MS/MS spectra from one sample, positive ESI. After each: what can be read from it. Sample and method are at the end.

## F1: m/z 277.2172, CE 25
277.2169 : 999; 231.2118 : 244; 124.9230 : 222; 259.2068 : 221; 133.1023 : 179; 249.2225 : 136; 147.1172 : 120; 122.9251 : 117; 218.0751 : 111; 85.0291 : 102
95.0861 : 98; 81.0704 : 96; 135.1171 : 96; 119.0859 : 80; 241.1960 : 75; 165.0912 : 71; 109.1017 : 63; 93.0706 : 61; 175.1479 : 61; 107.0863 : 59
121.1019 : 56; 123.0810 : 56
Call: Neutral losses: H2O to 259.2068, CO to 249.2225, 2 H2O to 241.1960, CH2O2 to 231.2118. Low-mass fragments fit 133.1023 C10H13+, 121.1019 C9H13+, 109.1017 C8H13+, 107.0863 C8H11+, 95.0861 C7H11+, 93.0706 C7H9+, 85.0291 C4H5O2+, 81.0704 C6H9+. Observed at 64 s.

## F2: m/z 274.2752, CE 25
274.2749 : 999 [precursor]; 256.2648 : 15 [C16H34NO+ (H2O lost)]; 228.0814 : 14; 106.0872 : 9 [C4H12NO2+ (C12H24 lost)]; 88.0767 : 7 [C4H10NO+ (C12H26O lost)]; 156.0429 : 6; 157.0463 : 5
Call: [M+H]+ of C16H35NO2; a weak lead is Lauryldiethanolamine, CCCCCCCCCCCCN(CCO)CCO or something close to it. Observed at 70 s.
Chance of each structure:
0.62 Lauryldiethanolamine, CCCCCCCCCCCCN(CCO)CCO as [M+H]+
0.09 Palmitic acid, CCCCCCCCCCCCCCCC(=O)O as [M+NH4]+
0.29 not listed

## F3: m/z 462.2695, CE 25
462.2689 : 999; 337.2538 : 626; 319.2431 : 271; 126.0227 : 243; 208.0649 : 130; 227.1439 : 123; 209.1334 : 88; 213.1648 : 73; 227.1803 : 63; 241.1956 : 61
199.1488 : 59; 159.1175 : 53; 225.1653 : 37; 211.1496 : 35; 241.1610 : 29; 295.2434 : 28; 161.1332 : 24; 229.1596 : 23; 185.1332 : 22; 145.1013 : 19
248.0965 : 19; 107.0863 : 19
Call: Tentative composition C26H40NO4S+. Observed at 66 s.

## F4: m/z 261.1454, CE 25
261.1454 : 999 [precursor]; 104.1078 : 220 [C5H14NO+ (C6H7NO4 lost)]; 215.1405 : 53 [C10H19N2O3+ (CH2O2 lost)]; 124.9231 : 21; 243.2119 : 16; 86.9091 : 14; 86.0972 : 10 [C5H12N+ (C6H9NO5 lost)]; 95.0866 : 9 [C7H11+ (C4H10N2O5 lost)]; 110.9110 : 8; 187.0954 : 7
131.0857 : 7; 219.2712 : 6; 123.0809 : 6; 145.8934 : 5
Call: Tentative composition C11H21N2O5+. This spectrum alone may not be enough to confirm it. Observed at 63 s.

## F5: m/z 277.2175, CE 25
277.2170 : 999 [precursor]; 231.2113 : 277; 259.2061 : 202; 133.1021 : 145 [C10H13+ (C8H16O2 lost)]; 249.2219 : 140; 147.1174 : 127 [C11H15+ (C7H14O2 lost)]; 119.0865 : 122 [C9H11+ (C9H18O2 lost)]; 135.1176 : 104 [C10H15+ (C8H14O2 lost)]; 95.0861 : 94 [C7H11+ (C11H18O2 lost)]; 121.1020 : 94 [C9H13+ (C9H16O2 lost)]
165.0912 : 85; 241.1955 : 84; 149.1329 : 82 [C11H17+ (C7H12O2 lost)]; 179.1441 : 73 [C12H19O+ (C6H10O lost)]; 81.0706 : 72 [C6H9+ (C12H20O2 lost)]; 161.1326 : 71; 93.0708 : 66 [C7H9+ (C11H20O2 lost)]; 107.0863 : 61 [C8H11+ (C10H18O2 lost)]; 137.0965 : 58 [C9H13O+ (C9H16O lost)]; 105.0707 : 57 [C8H9+ (C10H20O2 lost)]
109.1015 : 55 [C8H13+ (C10H16O2 lost)]; 230.8820 : 53
Call: Composition C18H29O2+; not identified further. Observed at 52 s.

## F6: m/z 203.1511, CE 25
203.1516 : 999 [precursor]; 116.0714 : 212 [C5H10NO2+ (C3H9N3 lost)]; 88.0878 : 152 [C3H10N3+ (C5H9NO2 lost)]; 158.1294 : 133 [C7H16N3O+ (CH3NO lost)]; 158.0935 : 48 [C6H12N3O2+ (C2H7N lost)]; 172.1088 : 45 [C7H14N3O2+ (CH5N lost)]; 133.0978 : 37 [C5H13N2O2+ (C3H6N2 lost)]; 115.0873 : 27 [C5H11N2O+ (C3H8N2O lost)]; 86.0975 : 10 [C5H12N+ (C3H7N3O2 lost)]; 100.0766 : 8
111.0449 : 8; 101.0607 : 6; 84.9122 : 5; 129.0556 : 5
Call: [M+H]+ of C8H18N4O2; best candidate, uncertain: Symmetric dimethylarginine, CN=C(NC)NCCCC(N)C(=O)O. Likely class: Carboxylic acids and derivatives. Observed at 58 s.
Chance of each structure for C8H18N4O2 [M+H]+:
0.51 Symmetric dimethylarginine, CN=C(NC)NCCCC(N)C(=O)O
0.12 N,N-dimethylarginine, [H]N=C(NCCCC(N)C(=O)O)N(C)C
0.37 not listed

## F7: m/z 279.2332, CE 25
149.0240 : 999; 279.2325 : 968 [precursor]; 95.0864 : 385 [C7H11+ (C11H20O2 lost)]; 81.0708 : 380 [C6H9+ (C12H22O2 lost)]; 261.2220 : 284; 80.9488 : 236; 121.1018 : 234 [C9H13+ (C9H18O2 lost)]; 109.1022 : 234 [C8H13+ (C10H18O2 lost)]; 123.1174 : 202 [C9H15+ (C9H16O2 lost)]; 135.1171 : 191 [C10H15+ (C8H16O2 lost)]
243.2121 : 173 [C18H27+ (2 H2O lost)]; 107.0864 : 147 [C8H11+ (C10H20O2 lost)]; 93.0705 : 132 [C7H9+ (C11H22O2 lost)]; 149.0968 : 119 [C10H13O+ (C8H18O lost)]; 135.0809 : 88 [C9H11O+ (C9H20O lost)]; 83.0862 : 84 [C6H11+ (C12H20O2 lost)]; 233.2271 : 83; 149.1334 : 82 [C11H17+ (C7H14O2 lost)]; 219.0577 : 82; 219.2117 : 80 [C16H27+ (C2H4O2 lost)]
137.1327 : 78 [C10H17+ (C8H14O2 lost)]; 261.1879 : 75
Call: Composition C18H31O2+; not identified further. Observed at 52 s.

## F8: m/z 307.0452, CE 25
307.0451 : 999 [precursor]; 175.0026 : 645 [C5H4KN4O+ (C5H8O4 lost)]; 219.1761 : 20; 289.1812 : 19; 156.1929 : 18; 110.9183 : 17; 75.9430 : 14
Call: [M+K]+ of C10H12N4O5; a weak lead is Inosine, O=c1nc[nH]c2c1ncn2C1OC(CO)C(O)C1O or something close to it. This ion alone may not settle the call. Observed at 70 s.

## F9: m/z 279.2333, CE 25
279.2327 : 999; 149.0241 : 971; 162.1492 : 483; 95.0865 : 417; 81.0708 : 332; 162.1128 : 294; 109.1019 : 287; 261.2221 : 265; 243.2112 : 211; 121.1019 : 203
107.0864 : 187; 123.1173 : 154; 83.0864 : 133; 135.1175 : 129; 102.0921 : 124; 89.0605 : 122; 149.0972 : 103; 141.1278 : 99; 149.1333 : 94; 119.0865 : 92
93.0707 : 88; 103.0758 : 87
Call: Composition C18H31O2+; not identified further. Observed at 70 s.

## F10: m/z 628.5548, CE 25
313.2753 : 999 [C19H37O3+]; 593.5221 : 708; 355.2868 : 619 [C21H39O4+]; 383.3151 : 315; 89.0609 : 245; 575.5009 : 244; 169.9862 : 243; 133.0870 : 225; 531.4649 : 194 [C31H63O6+ (C6H11N lost)]; 355.0704 : 180
137.0443 : 172
Call: Likely formula C37H70O6 ([M+NH4]+, ion C37H74NO6+). Observed at 53 s.

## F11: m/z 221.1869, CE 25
104.1079 : 999 [C5H14NO+ (C5H11NO2 lost)]; 84.9122 : 26
Call: Tentative composition C10H25N2O3+. Likely class: Carboxylic acids and derivatives. Observed at 69 s.

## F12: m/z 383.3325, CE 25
383.3322 : 999 [precursor]; 81.0710 : 34 [C6H9+]; 365.3217 : 12; 95.0865 : 10 [C7H11+]; 247.2435 : 9 [C18H31+ (C9H12O lost)]; 229.7934 : 7; 157.1023 : 6 [C12H13+]; 107.0502 : 6 [C7H7O+]; 109.1019 : 6 [C8H13+]
Call: [M+H]+ of C27H42O; best candidate, uncertain: 3,5-cholestadien-7-one, CC(C)CCCC(C)C1CCC2C3C(=O)C=C4C=CCCC4(C)C3CCC12C. Observed at 67 s.
Chance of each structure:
0.51 3,5-cholestadien-7-one, CC(C)CCCC(C)C1CCC2C3C(=O)C=C4C=CCCC4(C)C3CCC12C as [M+H]+
0.13 CC(C)CCCC(C)C1CCC2C3=CC=C4CC(=O)CCC4(C)C3CCC21C as [M+H]+
0.04 7-Oxocholesterol, CC(C)CCCC(C)C1CCC2C3C(=O)C=C4CC(O)CCC4(C)C3CCC12C as [M+H-H2O]+
0.04 CC(C)CCCC(C)C1CCC2C3C(C=O)=C4C=CCCC4(C)C3CCC12C as [M+H]+
0.28 not listed

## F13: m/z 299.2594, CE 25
245.2279 : 999 [C18H29+ (3 H2O lost)]; 257.1763 : 986; 81.0707 : 971 [C6H9+]; 83.0863 : 935 [C6H11+]; 95.0863 : 931 [C7H11+]; 109.1021 : 871 [C8H13+ (C10H22O3 lost)]; 97.1019 : 828 [C7H13+]; 111.1174 : 555 [C8H15+ (C10H20O3 lost)]; 149.1330 : 504 [C11H17+ (C7H18O3 lost)]; 123.1173 : 496 [C9H15+ (C9H20O3 lost)]
151.1124 : 459 [C10H15O+ (C8H20O2 lost)]; 111.0814 : 456 [C7H11O+ (C11H24O2 lost)]; 165.1279 : 456; 175.1487 : 449; 263.2369 : 442; 267.1970 : 440; 161.1329 : 435 [C12H17+ (C6H18O3 lost)]; 121.1018 : 431 [C9H13+ (C9H22O3 lost)]; 99.0812 : 417 [C6H11O+]; 221.1545 : 413
155.1429 : 410; 147.1173 : 396 [C11H15+ (C7H20O3 lost)]
Call: Likely formula C18H34O3 ([M+H]+, ion C18H35O3+). The spectrum may be mixed. Observed at 52 s.
Chance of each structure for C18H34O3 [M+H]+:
0.11 FA 18:1+1O, CCCCCCCCC1OC1CCCCCCCC(=O)O
0.05 10-Oxooctadecanoic acid, CCCCCCCCC(=O)CCCCCCCCC(=O)O
0.04 12-Oxooctadecanoic acid, CCCCCCC(=O)CCCCCCCCCCC(=O)O
0.80 not listed

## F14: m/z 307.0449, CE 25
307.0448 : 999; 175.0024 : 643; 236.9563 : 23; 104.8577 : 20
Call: [M+K]+ of C10H12N4O5, probably Inosine, O=c1nc[nH]c2c1ncn2C1OC(CO)C(O)C1O. This ion alone may not settle the call. Observed at 63 s.

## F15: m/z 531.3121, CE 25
496.2750 : 999; 478.2658 : 884 [C26H40NO5S+ (2 H2O + NH3 lost)]; 460.2535 : 550 [C23H40O7S+•]; 335.2384 : 441 [C16H35N2O3S+ (C10H12O4 lost)]; 126.0227 : 347 [C2H8NO3S+]; 353.2492 : 260; 371.2600 : 157 [C24H35O3+ (C2H12N2O4S lost)]; 229.1416 : 131; 514.2882 : 128 [C26H44NO7S+ (NH3 lost)]; 201.9350 : 121
317.2279 : 105; 241.9988 : 94
Call: Likely formula C26H43NO7S ([M+NH4]+, ion C26H47N2O7S+). Observed at 64 s.
Chance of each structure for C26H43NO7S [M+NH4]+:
0.14 CC(CCC(=O)NCCS(=O)(=O)O)C1CCC2C3C(=O)C(O)C4CC(O)CCC4(C)C3CCC12C (in silico)
0.14 7-oxo-taurodeoxycholate, CC(CCC(=O)NCCS(=O)(=O)O)C1CCC2C3C(=O)CC4CC(O)CCC4(C)C3CC(O)C12C
0.72 not listed

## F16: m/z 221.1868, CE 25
104.1078 : 999 [C5H14NO+ (C5H11NO2 lost)]; 84.9121 : 36
Call: Tentative composition C10H25N2O3+. Observed at 55 s.

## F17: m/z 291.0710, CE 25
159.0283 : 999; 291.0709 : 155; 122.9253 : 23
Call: [M+Na]+ of C10H12N4O5, probably Inosine, O=c1nc[nH]c2c1ncn2C1OC(CO)C(O)C1O. This ion alone may not settle the call. Observed at 62 s.

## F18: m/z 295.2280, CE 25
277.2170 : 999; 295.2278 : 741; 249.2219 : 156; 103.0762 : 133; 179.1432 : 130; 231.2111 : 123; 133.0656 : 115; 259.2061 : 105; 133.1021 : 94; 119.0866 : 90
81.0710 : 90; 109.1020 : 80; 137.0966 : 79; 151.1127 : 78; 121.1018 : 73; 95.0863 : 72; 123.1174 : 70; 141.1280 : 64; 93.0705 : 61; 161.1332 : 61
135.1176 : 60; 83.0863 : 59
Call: Composition C18H31O3+; not identified further. Observed at 69 s.

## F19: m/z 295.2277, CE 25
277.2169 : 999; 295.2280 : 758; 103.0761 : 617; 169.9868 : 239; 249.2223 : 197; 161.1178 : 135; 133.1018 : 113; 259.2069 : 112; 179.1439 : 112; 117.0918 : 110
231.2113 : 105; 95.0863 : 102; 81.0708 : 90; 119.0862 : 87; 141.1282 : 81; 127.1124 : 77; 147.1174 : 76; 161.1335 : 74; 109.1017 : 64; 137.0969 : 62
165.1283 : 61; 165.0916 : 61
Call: Tentative composition C18H31O3+. Observed at 61 s.

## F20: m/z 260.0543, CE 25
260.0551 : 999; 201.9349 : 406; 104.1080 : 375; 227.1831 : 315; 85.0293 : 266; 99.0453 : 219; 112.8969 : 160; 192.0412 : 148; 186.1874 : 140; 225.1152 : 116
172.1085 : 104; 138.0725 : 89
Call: Composition C11H11NNaO5+; not identified further. This ion alone may not settle the call. Observed at 66 s.

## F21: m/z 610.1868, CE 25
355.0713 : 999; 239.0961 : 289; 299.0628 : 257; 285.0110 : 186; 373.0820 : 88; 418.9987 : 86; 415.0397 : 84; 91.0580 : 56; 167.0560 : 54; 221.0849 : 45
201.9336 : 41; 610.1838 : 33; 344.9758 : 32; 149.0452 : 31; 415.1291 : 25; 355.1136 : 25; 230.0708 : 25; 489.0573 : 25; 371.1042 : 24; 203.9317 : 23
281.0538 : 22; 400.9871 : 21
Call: Reads as siloxane background ion. Observed at 64 s.

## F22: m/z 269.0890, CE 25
137.0464 : 999 [C5H5N4O+ (C5H8O4 lost)]; 251.2013 : 181; 233.1911 : 46; 215.1803 : 45; 81.0708 : 42 [C6H9+ (C4H4N4O5 lost)]; 121.1017 : 32; 141.1278 : 32; 95.0863 : 31; 109.1022 : 26; 165.9925 : 26
164.9886 : 24; 155.1435 : 22; 135.1172 : 22
Call: [M+H]+ of C10H12N4O5; best candidate, uncertain: Inosine, O=c1nc[nH]c2c1ncn2C1OC(CO)C(O)C1O. Observed at 63 s.
Chance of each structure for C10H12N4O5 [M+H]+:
0.51 Inosine, O=c1nc[nH]c2c1ncn2C1OC(CO)C(O)C1O
0.19 Allopurinol riboside, OCC1OC(n2ncc3c(O)ncnc32)C(O)C1O
0.30 not listed

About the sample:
Species: Mus musculus
Instrument: Thermo Q Exactive Plus Orbitrap
Treatment: normal diet
Time: 16 weeks
Material: liver
Method: positive mode, reversed phase C18
Genotype: LBP overexpression knock-in (LBP KI/KI)
This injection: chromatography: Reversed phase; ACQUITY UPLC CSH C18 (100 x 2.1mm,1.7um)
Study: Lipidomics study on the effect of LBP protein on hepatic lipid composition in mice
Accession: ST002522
